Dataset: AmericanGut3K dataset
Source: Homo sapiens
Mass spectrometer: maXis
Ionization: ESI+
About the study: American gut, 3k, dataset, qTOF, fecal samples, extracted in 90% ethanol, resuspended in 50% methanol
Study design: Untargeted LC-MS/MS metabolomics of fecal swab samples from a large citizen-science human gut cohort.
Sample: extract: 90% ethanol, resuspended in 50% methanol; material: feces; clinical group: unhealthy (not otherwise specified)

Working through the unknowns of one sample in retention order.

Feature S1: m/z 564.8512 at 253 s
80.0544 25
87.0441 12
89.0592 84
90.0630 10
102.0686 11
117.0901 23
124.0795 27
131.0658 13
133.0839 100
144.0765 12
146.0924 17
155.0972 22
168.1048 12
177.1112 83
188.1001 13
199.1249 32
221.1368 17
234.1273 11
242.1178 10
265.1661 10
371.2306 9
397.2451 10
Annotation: Small ions: 89.0592 C4H9O2+, 87.0441 C4H7O2+.

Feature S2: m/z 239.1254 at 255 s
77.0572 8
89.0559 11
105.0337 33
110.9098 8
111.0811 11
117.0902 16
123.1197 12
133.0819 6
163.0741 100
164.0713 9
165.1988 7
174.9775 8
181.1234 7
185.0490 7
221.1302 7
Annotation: Best ion formula, uncertain: C11H20NaO4+.

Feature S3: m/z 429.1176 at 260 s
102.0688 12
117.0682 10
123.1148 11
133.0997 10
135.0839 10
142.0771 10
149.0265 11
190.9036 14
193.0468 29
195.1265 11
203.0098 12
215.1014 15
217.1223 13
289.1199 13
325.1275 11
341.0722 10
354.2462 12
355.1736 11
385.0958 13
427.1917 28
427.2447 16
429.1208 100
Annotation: Unknown.
